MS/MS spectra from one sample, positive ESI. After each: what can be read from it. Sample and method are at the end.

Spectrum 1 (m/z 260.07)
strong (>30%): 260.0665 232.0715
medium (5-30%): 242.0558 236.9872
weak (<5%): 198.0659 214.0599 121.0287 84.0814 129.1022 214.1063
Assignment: Small ions: 129.1022 C6H13N2O+, 84.0814 C5H10N+. No confident formula. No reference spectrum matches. Elutes at 2.3 min.

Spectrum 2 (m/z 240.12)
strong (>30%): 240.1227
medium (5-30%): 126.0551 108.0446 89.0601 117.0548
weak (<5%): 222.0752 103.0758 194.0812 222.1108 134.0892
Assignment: Small ions: 117.0548 C5H9O3+, 103.0758 C5H11O2+, 89.0601 C4H9O2+. Possible markers: 89.0601 (polyethylene glycol unit). No confident formula. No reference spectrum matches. Elutes at 2.4 min.

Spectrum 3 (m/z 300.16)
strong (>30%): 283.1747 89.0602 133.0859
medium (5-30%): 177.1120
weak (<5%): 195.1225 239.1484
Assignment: Small ions: 133.0859 C6H13O3+, 89.0602 C4H9O2+. Possible markers: 133.0859 (polyethylene glycol unit), 89.0602 (polyethylene glycol unit). No confident formula. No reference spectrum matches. Elutes at 2.4 min.

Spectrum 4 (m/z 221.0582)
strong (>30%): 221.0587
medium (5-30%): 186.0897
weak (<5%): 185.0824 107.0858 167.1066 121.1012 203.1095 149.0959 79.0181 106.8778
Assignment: Small ions: 107.0858 C8H11+, 79.0181 C5H3O+. No confident formula. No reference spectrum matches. Elutes at 2.2 min.

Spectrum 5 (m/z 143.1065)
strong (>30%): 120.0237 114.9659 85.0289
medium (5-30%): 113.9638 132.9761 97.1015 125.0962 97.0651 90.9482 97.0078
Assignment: Small ions: 125.0962 C8H13O+, 97.1015 C7H13+, 97.0651 C6H9O+, 85.0289 C4H5O2+. No confident formula. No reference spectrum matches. Elutes at 2.2 min.

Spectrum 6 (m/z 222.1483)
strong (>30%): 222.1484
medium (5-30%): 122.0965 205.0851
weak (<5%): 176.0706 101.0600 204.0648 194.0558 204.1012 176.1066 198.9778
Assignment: Small ions: 122.0965 C8H12N+, 101.0600 C5H9O2+. No confident formula. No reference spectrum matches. Elutes at 2.4 min.

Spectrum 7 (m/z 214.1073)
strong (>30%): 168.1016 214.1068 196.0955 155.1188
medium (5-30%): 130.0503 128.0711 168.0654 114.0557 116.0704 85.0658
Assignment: Small ions: 168.0654 C8H10NO3+, 130.0503 C5H8NO3+, 128.0711 C6H10NO2+, 116.0704 C5H10NO2+. No confident formula. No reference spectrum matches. Elutes at 2.3 min.

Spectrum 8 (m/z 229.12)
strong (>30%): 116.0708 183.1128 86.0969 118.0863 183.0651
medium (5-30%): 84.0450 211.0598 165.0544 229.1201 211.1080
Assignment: Small ions: 118.0863 C5H12NO2+, 116.0708 C5H10NO2+, 86.0969 C5H12N+, 84.0450 C4H6NO+. Possible markers: 86.0969 (leucine or isoleucine immonium), 84.0450 (glutamate or glutamine fragment). No confident formula. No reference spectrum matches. Elutes at 2.4 min.

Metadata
Organism: Homo sapiens
Acquired on: Q Exactive
Study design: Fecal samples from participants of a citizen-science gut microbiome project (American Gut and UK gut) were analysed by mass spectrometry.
This injection: material: feces; method: Q Exactive
Dataset: AMG SeedGrant
